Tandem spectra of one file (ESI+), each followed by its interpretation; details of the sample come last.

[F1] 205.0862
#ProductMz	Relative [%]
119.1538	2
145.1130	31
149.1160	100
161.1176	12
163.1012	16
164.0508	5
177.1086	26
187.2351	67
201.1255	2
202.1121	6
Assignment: Ion formula probably C12H13O3+. This scan alone may not settle the call. Much of the strong signal is not assigned to this ion. Retention 6.7 min.

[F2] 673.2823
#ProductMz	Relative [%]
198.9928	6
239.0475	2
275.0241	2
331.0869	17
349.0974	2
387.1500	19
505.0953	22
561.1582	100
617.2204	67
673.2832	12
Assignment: Tentative formulas, best first: C33H46NaO13+ (score 0.16, explains 93%). Precursor loses C4H8 to 617.2204. Retention 6.7 min.

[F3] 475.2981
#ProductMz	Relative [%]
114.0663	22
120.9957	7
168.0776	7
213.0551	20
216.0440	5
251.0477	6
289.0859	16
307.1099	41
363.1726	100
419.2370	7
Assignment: Ion C28H44O4P+, likely [M+H]+ of C28H43O4P; structure open. (p = 0.89). Retention 6.7 min.
Annotated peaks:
251.0477: C12H12O4P+
307.1099: C16H20O4P+
363.1726: C20H28O4P+
419.2370: C24H36O4P+ (C4H8 lost)
Ranked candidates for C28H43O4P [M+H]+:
bis(2,4-ditert-butylphenyl) hydrogen phosphate, CC(C)(C)c1ccc(OP(=O)(O)Oc2ccc(C(C)(C)C)cc2C(C)(C)C)c(C(C)(C)C)c1 (0.45)
bis(3,5-ditert-butylphenyl) hydrogen phosphate, CC(C)(C)c1cc(OP(=O)(O)Oc2cc(C(C)(C)C)cc(C(C)(C)C)c2)cc(C(C)(C)C)c1 (0.07)
bis(2,6-ditert-butylphenyl) hydrogen phosphate, CC(C)(C)c1cccc(C(C)(C)C)c1OP(=O)(O)Oc1c(C(C)(C)C)cccc1C(C)(C)C (0.06)
bis(3,5-ditert-butyl-4-hydroxyphenyl)phosphinic acid, CC(C)(C)c1cc(P(=O)(O)c2cc(C(C)(C)C)c(O)c(C(C)(C)C)c2)cc(C(C)(C)C)c1O (0.04)
something else (0.38)

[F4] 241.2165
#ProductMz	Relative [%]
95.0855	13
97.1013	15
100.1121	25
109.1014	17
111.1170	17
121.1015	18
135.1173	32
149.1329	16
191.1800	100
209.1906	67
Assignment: Ion C15H29O2+, likely [M+H]+ of C15H28O2; structure open. (p = 0.96). Retention 6.8 min.
Annotated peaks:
95.0855: C7H11+
97.1013: C7H13+
109.1014: C8H13+
111.1170: C8H15+
121.1015: C9H13+
191.1800: C14H23+ (CH6O2 lost)
209.1906: C14H25O+ (CH4O lost)

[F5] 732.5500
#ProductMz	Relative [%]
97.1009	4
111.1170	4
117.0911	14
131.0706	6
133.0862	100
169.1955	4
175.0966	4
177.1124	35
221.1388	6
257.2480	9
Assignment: Tentatively CCCCCCCCCCCCOCCOCCOCCOCCOCCOCCOCCOCCOCCOCCOCCOCCO or a related isomer (C36H74O13, [M+NH4]+). Class: Organooxygen compounds. (p = 0.57). Retention 6.8 min.
Annotated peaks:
111.1170: C8H15+
117.0911: C6H13O2+
131.0706: C6H11O3+
133.0862: C6H13O3+
175.0966: C8H15O4+
177.1124: C8H17O4+
221.1388: C10H21O5+
257.2480: C16H33O2+
Ranked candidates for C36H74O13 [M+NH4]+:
CCCCCCCCCCCCOCCOCCOCCOCCOCCOCCOCCOCCOCCOCCOCCOCCO (0.57)
something else (0.43)

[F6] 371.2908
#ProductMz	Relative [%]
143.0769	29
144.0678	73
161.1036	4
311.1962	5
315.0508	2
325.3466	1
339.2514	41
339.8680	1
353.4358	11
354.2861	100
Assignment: Composition C20H39N2O4+; not identified further. This scan alone may not settle the call. Retention 6.9 min.

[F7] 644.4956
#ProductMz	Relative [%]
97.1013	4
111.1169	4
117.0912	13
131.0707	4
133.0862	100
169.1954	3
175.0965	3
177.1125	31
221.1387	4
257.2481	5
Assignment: Tentatively CCCCCCCCCCCCOCCOCCOCCOCCOCCOCCOCCOCCOCCOCCO or a related isomer (C32H66O11, [M+NH4]+). (p = 0.70). Retention 7.0 min.
Annotated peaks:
97.1013: C7H13+
111.1169: C8H15+
117.0912: C6H13O2+
133.0862: C6H13O3+
177.1125: C8H17O4+
257.2481: C16H33O2+
Ranked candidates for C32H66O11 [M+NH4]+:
CCCCCCCCCCCCOCCOCCOCCOCCOCCOCCOCCOCCOCCOCCO (0.70)
something else (0.30)

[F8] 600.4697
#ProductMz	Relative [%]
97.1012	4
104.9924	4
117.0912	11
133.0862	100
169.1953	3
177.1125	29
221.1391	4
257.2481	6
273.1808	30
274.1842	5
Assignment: [M+NH4]+ of C30H62O10; probably Polidocanol, CCCCCCCCCCCCOCCOCCOCCOCCOCCOCCOCCOCCOCCO or a near isomer. Class: Organooxygen compounds. (p = 0.88). Retention 7.0 min.
Annotated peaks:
97.1012: C7H13+
117.0912: C6H13O2+
133.0862: C6H13O3+
177.1125: C8H17O4+
257.2481: C16H33O2+
Ranked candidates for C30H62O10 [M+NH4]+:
Polidocanol, CCCCCCCCCCCCOCCOCCOCCOCCOCCOCCOCCOCCOCCO (0.88)
something else (0.12)

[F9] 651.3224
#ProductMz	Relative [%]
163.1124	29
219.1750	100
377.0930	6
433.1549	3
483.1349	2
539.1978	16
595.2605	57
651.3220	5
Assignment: Tentative formulas, best first: C30H51O15+ (score 0.86, explains 100%). If right, neutral C30H50O15, [M+H]+. Assuming C30H51O15+: peaks explained: 595.2605 C26H43O15+, 539.1978 C22H35O15+, 377.0930 C11H21O14+, 219.1750 C15H23O+, 163.1124 C11H15O+. Precursor loses C4H8 to 595.2605. Retention 7.1 min.

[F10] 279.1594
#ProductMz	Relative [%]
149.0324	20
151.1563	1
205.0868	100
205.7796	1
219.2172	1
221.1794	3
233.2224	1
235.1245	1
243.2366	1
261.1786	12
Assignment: Ion C16H23O4+, likely [M+H]+ of C16H22O4; structure open. This scan alone may not settle the call. (p = 0.93). Retention 7.1 min.
Annotated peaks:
205.0868: C12H13O3+ (C4H10O lost)
Ranked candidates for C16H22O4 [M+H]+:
Dibutyl phthalate, CCCCOC(=O)c1ccccc1C(=O)OCCCC (0.30)
Diisobutyl phthalate, CC(C)COC(=O)c1ccccc1C(=O)OCC(C)C (0.15)
something else (0.55)

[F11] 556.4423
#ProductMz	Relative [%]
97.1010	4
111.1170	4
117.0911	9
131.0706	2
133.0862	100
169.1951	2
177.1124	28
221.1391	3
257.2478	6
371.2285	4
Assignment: Tentatively Octaethylene glycol monododecyl ether, CCCCCCCCCCCCOCCOCCOCCOCCOCCOCCOCCOCCO or a related isomer (C28H58O9, [M+NH4]+). (p = 0.58). Retention 7.1 min.
Annotated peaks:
97.1010: C7H13+
117.0911: C6H13O2+
133.0862: C6H13O3+
177.1124: C8H17O4+
257.2478: C16H33O2+
Ranked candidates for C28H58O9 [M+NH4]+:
Octaethylene glycol monododecyl ether, CCCCCCCCCCCCOCCOCCOCCOCCOCCOCCOCCOCCO (0.58)
something else (0.42)

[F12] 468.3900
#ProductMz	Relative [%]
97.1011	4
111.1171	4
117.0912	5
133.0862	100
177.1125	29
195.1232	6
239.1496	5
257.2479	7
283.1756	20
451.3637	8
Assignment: Tentatively Hexaethylene glycol monododecyl ether, CCCCCCCCCCCCOCCOCCOCCOCCOCCOCCO or a related isomer (C24H50O7, [M+NH4]+). (p = 0.56). Retention 7.3 min.
Annotated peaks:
117.0912: C6H13O2+
195.1232: C8H19O5+
239.1496: C10H23O6+
257.2479: C16H33O2+
283.1756: C12H27O7+
451.3637: C24H51O7+ (NH3 lost)
Ranked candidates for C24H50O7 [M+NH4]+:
Hexaethylene glycol monododecyl ether, CCCCCCCCCCCCOCCOCCOCCOCCOCCOCCO (0.56)
something else (0.44)

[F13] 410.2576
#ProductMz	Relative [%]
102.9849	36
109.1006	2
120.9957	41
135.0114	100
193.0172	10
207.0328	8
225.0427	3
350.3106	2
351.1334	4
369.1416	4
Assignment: Ion formula probably C19H40NO6S+. (p = 0.66). Retention 7.4 min.
Annotated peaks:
102.9849: C3H3O2S+
120.9957: C3H5O3S+
135.0114: C4H7O3S+
193.0172: C6H9O5S+
207.0328: C7H11O5S+
Ranked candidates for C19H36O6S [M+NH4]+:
CCCCCCCCCCCCOC(=O)CCS(=O)(=O)CCC(=O)OC (in silico) (0.15)
something else (0.85)

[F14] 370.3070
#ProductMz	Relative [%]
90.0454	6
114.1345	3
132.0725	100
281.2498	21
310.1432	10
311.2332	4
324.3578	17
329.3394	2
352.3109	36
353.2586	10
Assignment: Composition C20H40N3O3+; not identified further. This scan alone may not settle the call. Retention 7.4 min.

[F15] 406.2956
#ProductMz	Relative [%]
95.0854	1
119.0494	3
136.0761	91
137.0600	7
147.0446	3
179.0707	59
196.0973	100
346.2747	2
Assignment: [M+H]+ of C24H39NO4; probably methyl 3-(4-hydroxyphenyl)-2-(tetradecanoylamino)propanoate, CCCCCCCCCCCCCC(=O)NC(Cc1ccc(O)cc1)C(=O)OC or a near isomer. (p = 0.72). Retention 7.5 min.
Annotated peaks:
136.0761: C8H10NO+
137.0600: C8H9O2+
179.0707: C10H11O3+
196.0973: C10H14NO3+
Ranked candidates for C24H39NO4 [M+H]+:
methyl 3-(4-hydroxyphenyl)-2-(tetradecanoylamino)propanoate, CCCCCCCCCCCCCC(=O)NC(Cc1ccc(O)cc1)C(=O)OC (0.72)
CCCCCCC(CCCCCC)C(=O)NC(Cc1ccc(O)cc1)C(=O)OC (0.04)
something else (0.24)

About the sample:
MS platform: LTQ Velos ETD
Run type: pooled QC
Method: LC-MS/MS lipidomics, positive mode
Study: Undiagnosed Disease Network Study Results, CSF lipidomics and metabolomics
